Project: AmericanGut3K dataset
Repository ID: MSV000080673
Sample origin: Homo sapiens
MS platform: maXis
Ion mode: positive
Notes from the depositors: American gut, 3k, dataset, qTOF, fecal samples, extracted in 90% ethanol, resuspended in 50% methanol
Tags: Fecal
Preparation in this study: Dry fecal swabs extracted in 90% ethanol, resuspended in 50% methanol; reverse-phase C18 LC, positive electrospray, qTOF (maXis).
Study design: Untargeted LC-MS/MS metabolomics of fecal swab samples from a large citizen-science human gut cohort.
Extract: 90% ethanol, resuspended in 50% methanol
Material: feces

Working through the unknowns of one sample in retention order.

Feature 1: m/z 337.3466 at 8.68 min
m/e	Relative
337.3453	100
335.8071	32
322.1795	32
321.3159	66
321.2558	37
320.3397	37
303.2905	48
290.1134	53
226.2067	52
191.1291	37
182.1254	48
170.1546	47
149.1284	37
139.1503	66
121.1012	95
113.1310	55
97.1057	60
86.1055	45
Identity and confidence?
Best ion formula, uncertain: C23H45O+. This scan alone may not settle the call. Some main peaks are unassigned, so the spectrum may be mixed.

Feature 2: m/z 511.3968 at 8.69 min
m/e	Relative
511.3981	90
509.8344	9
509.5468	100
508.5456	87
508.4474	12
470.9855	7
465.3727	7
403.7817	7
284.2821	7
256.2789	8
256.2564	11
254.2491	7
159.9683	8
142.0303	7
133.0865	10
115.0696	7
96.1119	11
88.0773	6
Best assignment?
Best ion formula, uncertain: C28H56NaO6+. This scan alone may not settle the call. Some main peaks are unassigned, so the spectrum may be mixed.

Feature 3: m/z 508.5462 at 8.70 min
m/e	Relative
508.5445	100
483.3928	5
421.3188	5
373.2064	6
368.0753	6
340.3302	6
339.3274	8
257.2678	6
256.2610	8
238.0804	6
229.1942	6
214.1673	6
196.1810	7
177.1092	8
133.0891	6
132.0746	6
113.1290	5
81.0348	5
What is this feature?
Best ion formula, uncertain: C34H70NO+. This scan alone may not settle the call.

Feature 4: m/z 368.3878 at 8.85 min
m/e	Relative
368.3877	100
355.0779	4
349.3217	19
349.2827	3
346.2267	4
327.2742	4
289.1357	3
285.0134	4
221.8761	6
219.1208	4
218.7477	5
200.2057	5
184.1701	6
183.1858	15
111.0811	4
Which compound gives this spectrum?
Best ion formula, uncertain: C24H50NO+. This scan alone may not settle the call.

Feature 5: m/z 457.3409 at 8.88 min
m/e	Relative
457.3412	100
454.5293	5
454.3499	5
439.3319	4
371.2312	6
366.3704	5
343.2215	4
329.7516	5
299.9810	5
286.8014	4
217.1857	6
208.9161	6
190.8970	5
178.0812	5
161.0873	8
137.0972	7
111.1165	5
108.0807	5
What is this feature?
Best ion formula, uncertain: C28H45N2O3+. This scan alone may not settle the call.

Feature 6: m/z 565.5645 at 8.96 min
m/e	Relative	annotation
565.5668	100	C36H73N2O2+ (precursor)
563.5192	6
563.3868	6
562.4422	6
562.3228	7
562.2867	6
327.3389	13
311.3143	13
310.3129	75
309.3300	14
299.3053	18	C18H39N2O+
283.2868	15
282.2793	78	C18H36NO+
281.2939	25	C18H37N2+
177.1114	6
117.0937	12
115.0761	6	C6H11O2+
99.0795	6	C6H11O+
Which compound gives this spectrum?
[M+H]+ of C36H72N2O2; probably N-[2-(hexadecanoylamino)ethyl]octadecanamide, CCCCCCCCCCCCCCCCCC(=O)NCCNC(=O)CCCCCCCCCCCCCCC or a near isomer. Likely class: Fatty Acyls. This scan alone may not settle the call. Confidence 0.74.
Ranked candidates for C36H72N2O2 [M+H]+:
  0.74 N-[2-(hexadecanoylamino)ethyl]octadecanamide, CCCCCCCCCCCCCCCCCC(=O)NCCNC(=O)CCCCCCCCCCCCCCC
  0.26 something else

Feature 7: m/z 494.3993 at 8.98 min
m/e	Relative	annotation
491.2970	4
454.3365	6
446.2431	4
435.3586	12	C24H52O4P+ loss of C2H5NO
435.3281	6
429.2088	5
421.8238	7
420.2379	4
376.2572	5
328.1504	4
289.1510	4
286.1886	3
284.8121	3
267.1764	17
187.0362	6
116.9948	14
101.0993	5
98.9847	100	H4O4P+
Which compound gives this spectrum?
Best ion formula, uncertain: C26H57NO5P+. This scan alone may not settle the call. Confidence 0.72.

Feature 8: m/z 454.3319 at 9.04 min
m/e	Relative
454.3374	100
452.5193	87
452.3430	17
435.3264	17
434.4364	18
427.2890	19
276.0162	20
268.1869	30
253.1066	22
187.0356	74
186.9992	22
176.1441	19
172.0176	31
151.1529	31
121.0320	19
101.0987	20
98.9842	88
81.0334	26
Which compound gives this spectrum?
Best ion formula, uncertain: C29H44NO3+.

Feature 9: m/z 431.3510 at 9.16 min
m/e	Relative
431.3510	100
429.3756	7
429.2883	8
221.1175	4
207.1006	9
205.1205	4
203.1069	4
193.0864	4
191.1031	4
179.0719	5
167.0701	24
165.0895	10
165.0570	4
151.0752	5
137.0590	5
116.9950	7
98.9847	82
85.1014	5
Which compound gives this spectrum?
Best ion formula, uncertain: C28H47O3+. This scan alone may not settle the call.

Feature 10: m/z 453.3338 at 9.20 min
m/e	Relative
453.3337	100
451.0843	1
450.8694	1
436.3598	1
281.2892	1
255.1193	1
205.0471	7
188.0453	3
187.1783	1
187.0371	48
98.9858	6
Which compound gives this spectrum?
Composition C30H45O3+; not identified further. This scan alone may not settle the call.

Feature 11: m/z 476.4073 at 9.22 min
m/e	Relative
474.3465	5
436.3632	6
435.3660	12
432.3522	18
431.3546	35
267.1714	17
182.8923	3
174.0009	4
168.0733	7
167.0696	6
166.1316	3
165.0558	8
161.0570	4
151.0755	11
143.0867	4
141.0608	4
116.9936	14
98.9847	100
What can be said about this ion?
Best ion formula, uncertain: C30H54NO3+. This scan alone may not settle the call. Some main peaks are unassigned, so the spectrum may be mixed.

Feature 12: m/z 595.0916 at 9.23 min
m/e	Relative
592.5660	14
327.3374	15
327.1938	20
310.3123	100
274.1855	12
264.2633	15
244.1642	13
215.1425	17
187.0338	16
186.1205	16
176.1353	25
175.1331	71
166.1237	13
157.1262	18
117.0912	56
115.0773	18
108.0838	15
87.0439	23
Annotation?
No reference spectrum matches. No formula scored well. By mass alone: 117.0912 C6H13O2+, 87.0439 C4H7O2+.

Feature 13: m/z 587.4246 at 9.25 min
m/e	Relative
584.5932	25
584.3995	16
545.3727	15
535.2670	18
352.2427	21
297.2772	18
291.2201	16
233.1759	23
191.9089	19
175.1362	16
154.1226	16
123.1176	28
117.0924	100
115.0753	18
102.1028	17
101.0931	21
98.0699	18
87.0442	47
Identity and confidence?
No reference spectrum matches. No formula scored well. By mass alone: 154.1226 C9H16NO+, 123.1176 C9H15+, 102.1028 C4H12N3+, 87.0442 C4H7O2+.

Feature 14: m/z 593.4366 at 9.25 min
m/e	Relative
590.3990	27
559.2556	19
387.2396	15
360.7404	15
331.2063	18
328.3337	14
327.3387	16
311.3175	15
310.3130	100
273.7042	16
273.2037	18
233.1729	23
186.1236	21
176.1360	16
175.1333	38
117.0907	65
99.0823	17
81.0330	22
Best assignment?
Best ion formula, uncertain: C30H61N2O9+. This scan alone may not settle the call.

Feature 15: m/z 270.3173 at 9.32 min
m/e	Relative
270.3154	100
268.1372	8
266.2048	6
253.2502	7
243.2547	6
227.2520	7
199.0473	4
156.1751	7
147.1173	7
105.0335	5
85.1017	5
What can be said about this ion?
Best ion formula, uncertain: C18H40N+. This scan alone may not settle the call.

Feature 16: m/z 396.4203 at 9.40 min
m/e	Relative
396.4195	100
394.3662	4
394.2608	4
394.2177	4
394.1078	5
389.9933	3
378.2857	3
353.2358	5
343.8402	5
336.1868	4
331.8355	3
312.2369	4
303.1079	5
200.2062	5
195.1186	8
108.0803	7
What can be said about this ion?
Best ion formula, uncertain: C26H54NO+. This scan alone may not settle the call.

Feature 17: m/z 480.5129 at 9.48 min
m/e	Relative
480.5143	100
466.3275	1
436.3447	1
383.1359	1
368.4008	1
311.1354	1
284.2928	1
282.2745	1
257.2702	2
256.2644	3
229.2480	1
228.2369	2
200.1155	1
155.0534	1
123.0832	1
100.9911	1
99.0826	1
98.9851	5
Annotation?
Best ion formula, uncertain: C32H66NO+.

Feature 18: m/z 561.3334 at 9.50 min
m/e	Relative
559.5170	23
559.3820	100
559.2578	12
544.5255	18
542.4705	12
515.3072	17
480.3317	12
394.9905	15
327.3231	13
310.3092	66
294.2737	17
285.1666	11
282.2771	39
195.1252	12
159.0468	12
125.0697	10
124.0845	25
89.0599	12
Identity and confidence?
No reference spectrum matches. No formula scored well. By mass alone: 89.0599 C4H9O2+.

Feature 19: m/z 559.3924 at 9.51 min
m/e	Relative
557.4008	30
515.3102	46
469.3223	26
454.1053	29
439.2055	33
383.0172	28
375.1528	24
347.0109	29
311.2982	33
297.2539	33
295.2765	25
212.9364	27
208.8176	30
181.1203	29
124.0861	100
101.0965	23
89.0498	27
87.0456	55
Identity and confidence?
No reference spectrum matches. No formula scored well. By mass alone: 124.0861 C6H10N3+, 101.0965 C6H13O+.

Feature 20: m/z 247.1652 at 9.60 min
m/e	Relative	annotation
247.1642	5	C12H19N6+ (precursor)
189.1088	6
175.0612	7
173.0192	5
166.1001	12
165.1154	12
124.0862	100	C6H10N3+ loss of C6H9N3
107.0610	6	C6H7N2+ loss of C6H12N4
80.9466	7
What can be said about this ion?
Best ion formula, uncertain: C12H19N6+. This scan alone may not settle the call. Confidence 0.85.

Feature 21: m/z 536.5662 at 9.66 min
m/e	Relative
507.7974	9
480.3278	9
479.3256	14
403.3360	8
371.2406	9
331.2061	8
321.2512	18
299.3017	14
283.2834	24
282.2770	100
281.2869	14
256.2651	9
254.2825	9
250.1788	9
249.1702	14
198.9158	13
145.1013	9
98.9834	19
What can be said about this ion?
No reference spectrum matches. No formula scored well. By mass alone: 145.1013 C11H13+.

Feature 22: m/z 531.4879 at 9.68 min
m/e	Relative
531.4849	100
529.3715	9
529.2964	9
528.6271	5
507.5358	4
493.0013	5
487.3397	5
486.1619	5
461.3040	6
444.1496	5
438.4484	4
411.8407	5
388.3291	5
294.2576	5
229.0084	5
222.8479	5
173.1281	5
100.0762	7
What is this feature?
Best ion formula, uncertain: C32H64N2NaO2+. This ion alone may not settle the call.

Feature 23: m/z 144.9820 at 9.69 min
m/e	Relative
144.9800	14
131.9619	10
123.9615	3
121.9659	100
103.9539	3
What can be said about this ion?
Likely inorganic or metal-containing ion. Confidence 0.80.

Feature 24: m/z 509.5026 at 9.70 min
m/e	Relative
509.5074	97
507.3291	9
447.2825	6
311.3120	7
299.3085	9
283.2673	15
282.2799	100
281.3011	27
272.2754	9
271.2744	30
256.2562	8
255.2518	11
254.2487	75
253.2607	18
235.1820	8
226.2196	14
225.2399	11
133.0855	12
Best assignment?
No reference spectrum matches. Tentative formulas, best first: C32H65N2O2+ 0.13.

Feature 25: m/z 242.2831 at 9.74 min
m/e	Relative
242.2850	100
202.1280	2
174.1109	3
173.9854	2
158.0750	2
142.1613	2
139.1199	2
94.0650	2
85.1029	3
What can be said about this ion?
Composition C16H36N+; not identified further. This scan alone may not settle the call.
